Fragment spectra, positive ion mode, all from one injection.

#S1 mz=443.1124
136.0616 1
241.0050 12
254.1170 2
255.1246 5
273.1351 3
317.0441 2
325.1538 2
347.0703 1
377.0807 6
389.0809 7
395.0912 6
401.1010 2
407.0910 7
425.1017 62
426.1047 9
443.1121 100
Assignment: Neutral losses: H2O to 425.1017, 2 H2O to 407.0910, 3 H2O to 389.0809. Formula candidates: C20H25Cl2N2O5+ (83% of fragment height). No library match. RT = 204 s

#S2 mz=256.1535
55.0544 8 C4H7+
81.0697 8 C6H9+
83.0489 13 C5H7O+
97.0646 18 C6H9O+
107.0853 8 C8H11+
111.0802 8 C7H11O+
113.0594 14 C6H9O2+
125.0594 16 C7H9O2+
135.0801 9 C9H11O+
139.0387 28 C7H7O3+
139.0750 19 C8H11O2+
141.0543 12 C7H9O3+
147.0800 24 C10H11O+
163.0747 8 C10H11O2+ loss of C3H11NO2
165.0905 13 C10H13O2+ loss of C3H9NO2
167.0699 16 C9H11O3+ loss of C4H11NO
177.0905 11 C11H13O2+ loss of C2H9NO2
179.1067 10 C11H15O2+ loss of C2H7NO2
179.1328 10
181.0855 43 C10H13O3+ loss of C3H9NO
182.0887 9
191.1063 9 C12H15O2+ loss of CH7NO2
192.0776 21 C11H12O3+•
193.0845 12 C11H13O3+ loss of C2H9NO
195.1011 21 C11H15O3+ loss of C2H7NO
207.1009 11 C12H15O3+ loss of CH7NO
209.1169 9 C12H17O3+ loss of CH5NO
211.0959 100 C11H15O4+ loss of C2H7N
219.1012 18
219.1371 8
224.1036 29 C12H16O4+•
225.1097 16
237.1114 23
237.1479 16
237.1749 21
238.1151 7
Assignment: Tentative composition C13H22NO4+. Estimated probability 0.71. RT = 204 s

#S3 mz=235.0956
69.0698 10 C5H9+
81.0697 19 C6H9+
93.0697 11 C7H9+
95.0853 10 C7H11+
97.0646 9 C6H9O+
105.0696 11 C8H9+
107.0489 9 C7H7O+
107.0853 13 C8H11+
109.1010 6
111.0802 26 C7H11O+
119.0852 18 C9H11+
121.1009 13
131.0852 6 C10H11+
133.1009 18 C10H13+
135.0802 8 C9H11O+
147.0800 6 C10H11O+ loss of C3H4O3
147.1164 11 C11H15+ loss of C2O4
157.1009 11 C12H13+ loss of CH2O4
159.1164 11
161.0956 12 C11H13O+ loss of C2H2O3
165.0906 16 C10H13O2+ loss of C3H2O2
171.1163 7
175.0750 9 C11H11O2+ loss of C2H4O2
175.1114 17
175.1477 19
177.1270 83
189.0906 8 C12H13O2+ loss of CH2O2
189.1270 8
189.1634 7
191.0698 34 C11H11O3+ loss of C2H4O
193.0491 49 C10H9O4+ loss of C3H6
205.1583 8
217.0854 17 C13H13O3+ loss of H2O
217.1219 9
217.1580 23
235.0957 100 C13H15O4+ precursor
Assignment: Ion formula C13H15O4+; adduct and structure open. Estimated probability 0.99. RT = 205 s

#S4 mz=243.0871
67.0542 1 C5H7+
69.0334 1 C4H5O+
69.0700 1
81.0697 1
95.0853 1
105.0696 1 C8H9+
107.0854 1
109.1010 2
119.0852 1 C9H11+
123.0804 1
123.1164 1
133.1010 2
141.1269 1
144.0805 1 C10H10N+ loss of C2HN3O2
151.0385 1
165.0904 1
165.1268 1
167.0522 2
169.1217 1
172.0865 10 C10H10N3+ loss of C2HNO2
174.1024 1
179.1059 1
183.0649 1
183.1011 1
190.0970 1
193.0316 1
198.0649 1 C11H8N3O+ loss of CH3NO
200.0815 3 C11H10N3O+ loss of HNCO
207.1021 1
216.0762 12 C11H10N3O2+ loss of HCN
217.0792 1
218.0922 1
225.0569 1
225.1118 1
225.1472 2
243.0873 100 C12H11N4O2+ precursor
Assignment: [M+H]+ of C12H10N4O2; best candidate, uncertain: lumichrome, Cc1cc2nc3[nH]c(=O)[nH]c(=O)c3nc2cc1C. Class: Pteridines and derivatives. Estimated probability 0.58. RT = 207 s.
Candidates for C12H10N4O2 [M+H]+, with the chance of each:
- lumichrome, Cc1cc2nc3[nH]c(=O)[nH]c(=O)c3nc2cc1C: 0.58
- 7,9-dimethyl-1H-benzo[g]pteridine-2,4-dione, Cc1cc(C)c2nc3[nH]c(=O)[nH]c(=O)c3nc2c1: 0.05
- not listed: 0.37

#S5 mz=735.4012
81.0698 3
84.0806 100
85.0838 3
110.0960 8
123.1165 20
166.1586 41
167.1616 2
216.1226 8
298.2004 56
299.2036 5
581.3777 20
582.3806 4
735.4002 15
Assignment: Fragments with one fitting formula: 166.1586 C11H20N+, 123.1165 C9H15+, 110.0960 C7H12N+, 84.0806 C5H10N+. Possible markers: 84.0806 (lysine or pipecolate immonium). Formula: undetermined. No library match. RT = 208 s

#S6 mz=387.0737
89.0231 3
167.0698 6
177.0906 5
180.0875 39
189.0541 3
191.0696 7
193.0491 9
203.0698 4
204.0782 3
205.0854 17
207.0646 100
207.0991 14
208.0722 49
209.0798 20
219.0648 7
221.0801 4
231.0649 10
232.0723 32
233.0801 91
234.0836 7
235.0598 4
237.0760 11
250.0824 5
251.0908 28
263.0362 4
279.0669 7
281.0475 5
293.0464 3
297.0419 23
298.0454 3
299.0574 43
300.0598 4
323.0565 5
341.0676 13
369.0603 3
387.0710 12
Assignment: Likely metal adduct ion. Estimated probability 0.61. RT = 208 s

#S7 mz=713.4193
81.0697 10 C6H9+
84.0806 28 C5H10N+
99.0438 4
102.0911 8 C5H12NO+
110.0962 2
115.0387 9 C5H7O3+
123.1165 30 C9H15+
159.0648 23 C7H11O4+
166.1586 8 C11H20N+
202.1069 7 C9H16NO4+
216.1225 100 C10H18NO4+
217.1259 6
242.1381 6 C12H20NO4+
285.1801 7 C14H25N2O4+
298.2004 25 C16H28NO4+
299.2038 2
324.2159 2
499.3000 8 C25H43N2O8+
713.4192 12 C36H61N2O12+ precursor
Assignment: Tentative composition C36H61N2O12+. Estimated probability 0.67. RT = 209 s

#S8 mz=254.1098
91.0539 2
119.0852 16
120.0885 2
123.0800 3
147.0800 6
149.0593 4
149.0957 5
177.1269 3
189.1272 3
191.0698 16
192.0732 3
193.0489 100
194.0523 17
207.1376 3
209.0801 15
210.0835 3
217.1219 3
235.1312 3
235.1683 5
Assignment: Tentative composition C13H17O5+. The selected precursor is its M+1 isotope peak. Estimated probability 0.74. RT = 210 s

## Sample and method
Organism: Alternaria
Mass spectrometer: Q Exactive
Study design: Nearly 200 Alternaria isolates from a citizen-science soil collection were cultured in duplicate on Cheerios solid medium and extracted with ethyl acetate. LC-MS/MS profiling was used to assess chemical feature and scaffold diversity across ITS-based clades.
Material: fungal culture extract
Method: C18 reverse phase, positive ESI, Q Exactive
Extract: ethyl acetate
Time: 3 weeks
Data set: Chemical and Genetic Fungal Diversity
Tags: LCMS, ALTERNARIA
